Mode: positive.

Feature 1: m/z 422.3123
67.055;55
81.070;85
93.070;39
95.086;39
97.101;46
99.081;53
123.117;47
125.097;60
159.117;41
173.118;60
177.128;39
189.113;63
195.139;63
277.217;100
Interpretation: Likely the lipid MG 18:1;O3 (C21H40O7, [M+NH4]+). Estimated probability 0.84. Eluted at 3.7 min.
Annotated peaks: 67.055 = C5H7+; 81.070 = C6H9+; 93.070 = C7H9+; 95.086 = C7H11+; 97.101 = C7H13+; 99.081 = C6H11O+; 123.117 = C9H15+; 125.097 = C8H13O+; 159.117 = C12H15+; 173.118 = C9H17O3+; 177.128 = C12H17O+; 189.113 = C9H17O4+; 195.139 = C12H19O2+; 277.217 = C18H29O2+ loss of C3H15NO5

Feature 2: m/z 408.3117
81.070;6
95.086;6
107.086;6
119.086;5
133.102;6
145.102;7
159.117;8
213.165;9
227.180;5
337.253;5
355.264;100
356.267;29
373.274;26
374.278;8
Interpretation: Tentatively 7alpha-hydroxy-3-oxo-5beta-cholan-24-oate, CC(CCC(=O)O)C1CCC2C3C(O)CC4CC(=O)CCC4(C)C3CCC12C or a related isomer (C24H38O4, [M+NH4]+). Class: Steroids and steroid derivatives. Estimated probability 0.69. Eluted at 3.7 min.
Ranked candidates for C24H38O4 [M+NH4]+: Apocholic acid, CC(CCC(=O)O)C1CCC2=C3CCC4CC(O)CCC4(C)C3CC(O)C21C (0.30); 7alpha-hydroxy-3-oxo-5beta-cholan-24-oate, CC(CCC(=O)O)C1CCC2C3C(O)CC4CC(=O)CCC4(C)C3CCC12C (0.12); something else (0.58)
Annotated peaks: 81.070 = C6H9+; 95.086 = C7H11+; 107.086 = C8H11+; 119.086 = C9H11+; 133.102 = C10H13+; 145.102 = C11H13+; 159.117 = C12H15+; 213.165 = C16H21+ loss of C8H21NO4; 337.253 = C24H33O+ loss of H9NO3; 355.264 = C24H35O2+ loss of 2 H2O + NH3; 373.274 = C24H37O3+ loss of H2O + NH3

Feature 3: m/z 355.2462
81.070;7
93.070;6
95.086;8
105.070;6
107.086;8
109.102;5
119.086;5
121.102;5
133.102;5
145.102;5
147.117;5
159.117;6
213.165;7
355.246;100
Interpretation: Likely formula C18H36O5 ([M+Na]+, ion C18H36NaO5+). This ion alone may not settle the call. Estimated probability 0.84. Eluted at 3.7 min.
Annotated peaks: 81.070 = C6H9+; 93.070 = C7H9+; 95.086 = C7H11+; 105.070 = C8H9+; 107.086 = C8H11+; 109.102 = C8H13+; 119.086 = C9H11+; 121.102 = C9H13+; 133.102 = C10H13+; 145.102 = C11H13+; 147.117 = C11H15+; 159.117 = C12H15+ loss of C6H21NaO5; 213.165 = C16H21+ loss of C2H15NaO5; 355.246 = precursor

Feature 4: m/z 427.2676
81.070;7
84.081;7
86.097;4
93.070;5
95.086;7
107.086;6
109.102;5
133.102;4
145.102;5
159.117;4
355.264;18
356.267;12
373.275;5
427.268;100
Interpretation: Low-mass fragments fit 159.117 C12H15+, 145.102 C11H13+, 133.102 C10H13+, 109.102 C8H13+, 107.086 C8H11+, 95.086 C7H11+, 93.070 C7H9+, 86.097 C5H12N+, 84.081 C5H10N+, 81.070 C6H9+. Often a marker: 86.097 (leucine or isoleucine immonium), 84.081 (lysine or pipecolate immonium); isomers are possible. Eluted at 3.7 min.

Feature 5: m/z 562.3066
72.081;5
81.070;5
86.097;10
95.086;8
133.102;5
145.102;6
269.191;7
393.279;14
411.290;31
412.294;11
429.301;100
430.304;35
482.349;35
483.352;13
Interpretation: Best ion formula, uncertain: C27H48NO9S+. Eluted at 3.7 min.

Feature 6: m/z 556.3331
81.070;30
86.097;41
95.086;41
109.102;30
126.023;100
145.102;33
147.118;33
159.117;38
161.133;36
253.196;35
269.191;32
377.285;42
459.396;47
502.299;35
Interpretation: Likely formula C29H49NO7S ([M+H]+, ion C29H50NO7S+). Class: Steroids and steroid derivatives. Estimated probability 0.73. Eluted at 3.7 min.
Annotated peaks: 81.070 = C6H9+; 86.097 = C5H12N+; 95.086 = C7H11+; 109.102 = C8H13+; 126.023 = C2H8NO3S+; 145.102 = C11H13+; 147.118 = C11H15+; 159.117 = C12H15+; 161.133 = C12H17+; 253.196 = C19H25+; 269.191 = C19H25O+; 377.285 = C27H37O+ loss of C2H13NO6S; 502.299 = C29H44NO4S+ loss of 3 H2O

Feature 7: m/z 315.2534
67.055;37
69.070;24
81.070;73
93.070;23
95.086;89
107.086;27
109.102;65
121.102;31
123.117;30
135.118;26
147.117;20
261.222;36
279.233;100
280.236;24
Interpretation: A weak lead: FA 18:1;O2, C18H34O4, [M+H]+. Estimated probability 0.53. Eluted at 3.7 min.
Annotated peaks: 67.055 = C5H7+; 69.070 = C5H9+; 81.070 = C6H9+; 93.070 = C7H9+; 95.086 = C7H11+; 107.086 = C8H11+; 109.102 = C8H13+; 121.102 = C9H13+ loss of C9H22O4; 123.117 = C9H15+ loss of C9H20O4; 135.118 = C10H15+ loss of C8H20O4; 147.117 = C11H15+ loss of C7H20O4; 261.222 = C18H29O+ loss of 3 H2O; 279.233 = C18H31O2+ loss of 2 H2O

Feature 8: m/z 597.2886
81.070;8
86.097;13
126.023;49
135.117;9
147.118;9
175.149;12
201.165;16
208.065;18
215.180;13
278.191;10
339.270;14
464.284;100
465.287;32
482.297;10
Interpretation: Ion formula C26H49N2O9S2+; adduct and structure open. Class: Steroids and steroid derivatives. Estimated probability 0.99. Eluted at 3.7 min.
Annotated peaks: 81.070 = C6H9+; 86.097 = C5H12N+; 126.023 = C2H8NO3S+; 135.117 = C10H15+; 147.118 = C11H15+; 175.149 = C13H19+; 201.165 = C15H21+; 208.065 = C7H14NO4S+; 215.180 = C16H23+; 278.191 = C20H24N+; 339.270 = C24H35O+; 482.297 = C23H48NO5S2+ loss of C3HNO4

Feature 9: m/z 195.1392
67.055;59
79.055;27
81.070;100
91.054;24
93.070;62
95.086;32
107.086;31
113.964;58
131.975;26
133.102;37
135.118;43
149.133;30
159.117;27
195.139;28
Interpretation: Best ion formula, uncertain: C12H19O2+. This scan alone may not settle the call. Estimated probability 0.82. Eluted at 3.8 min.
Annotated peaks: 67.055 = C5H7+ loss of C7H12O2; 79.055 = C6H7+ loss of C6H12O2; 81.070 = C6H9+ loss of C6H10O2; 91.054 = C7H7+ loss of C5H12O2; 93.070 = C7H9+ loss of C5H10O2; 95.086 = C7H11+ loss of C5H8O2; 107.086 = C8H11+ loss of C4H8O2; 133.102 = C10H13+ loss of C2H6O2; 135.118 = C10H15+ loss of C2H4O2; 149.133 = C11H17+ loss of CH2O2; 159.117 = C12H15+ loss of 2 H2O; 195.139 = precursor

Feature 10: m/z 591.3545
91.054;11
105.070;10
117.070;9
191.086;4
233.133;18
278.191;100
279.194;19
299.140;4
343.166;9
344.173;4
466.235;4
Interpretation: Low-mass fragments fit 117.070 C9H9+, 105.070 C8H9+, 91.054 C7H7+. Eluted at 3.8 min.

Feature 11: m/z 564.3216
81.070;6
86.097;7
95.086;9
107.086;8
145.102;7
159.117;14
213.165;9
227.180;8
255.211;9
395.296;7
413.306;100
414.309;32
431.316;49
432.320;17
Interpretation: Likely formula C27H46O9S ([M+NH4]+, ion C27H50NO9S+). Eluted at 3.8 min.

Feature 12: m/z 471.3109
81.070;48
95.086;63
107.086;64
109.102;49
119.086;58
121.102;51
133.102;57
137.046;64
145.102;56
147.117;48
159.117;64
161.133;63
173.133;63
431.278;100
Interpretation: Low-mass fragments fit 173.133 C13H17+, 161.133 C12H17+, 159.117 C12H15+, 147.117 C11H15+, 145.102 C11H13+, 137.046 C5H5N4O+, 133.102 C10H13+, 121.102 C9H13+, 119.086 C9H11+, 109.102 C8H13+, 107.086 C8H11+, 95.086 C7H11+, 81.070 C6H9+. Eluted at 3.8 min.

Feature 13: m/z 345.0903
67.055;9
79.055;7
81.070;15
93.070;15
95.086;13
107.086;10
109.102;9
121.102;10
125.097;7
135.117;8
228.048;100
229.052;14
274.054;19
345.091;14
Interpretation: Best ion formula, uncertain: C17H17N2O4S+. This scan alone may not settle the call. Estimated probability 0.72. Eluted at 3.8 min.
Annotated peaks: 67.055 = C5H7+; 79.055 = C6H7+; 81.070 = C6H9+; 93.070 = C7H9+; 95.086 = C7H11+; 107.086 = C8H11+; 121.102 = C9H13+; 228.048 = C13H10NOS+ loss of C4H7NO3; 274.054 = C14H12NO3S+ loss of C3H5NO; 345.091 = precursor

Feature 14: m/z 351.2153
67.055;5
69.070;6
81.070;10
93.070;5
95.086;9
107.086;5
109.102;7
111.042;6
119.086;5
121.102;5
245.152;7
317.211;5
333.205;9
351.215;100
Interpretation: Neutral losses: H2O to 333.205. Low-mass fragments fit 121.102 C9H13+, 119.086 C9H11+, 109.102 C8H13+, 107.086 C8H11+, 95.086 C7H11+, 93.070 C7H9+, 81.070 C6H9+, 69.070 C5H9+, 67.055 C5H7+. Eluted at 3.8 min.

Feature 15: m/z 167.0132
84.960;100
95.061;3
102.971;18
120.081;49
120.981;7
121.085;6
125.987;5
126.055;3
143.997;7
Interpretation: Reads as calcium adduct ion (CaC5H7N2O2+). This scan alone may not settle the call. Estimated probability 0.84. Eluted at 3.9 min.

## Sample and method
Source: Mus musculus
MS platform: Q-Exactive
Preparation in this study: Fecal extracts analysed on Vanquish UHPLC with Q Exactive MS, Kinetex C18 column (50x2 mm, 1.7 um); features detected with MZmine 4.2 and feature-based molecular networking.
Genotype: Apoe knockout
Material: feces
Project: ApoEKO IHC mousegut
Accession: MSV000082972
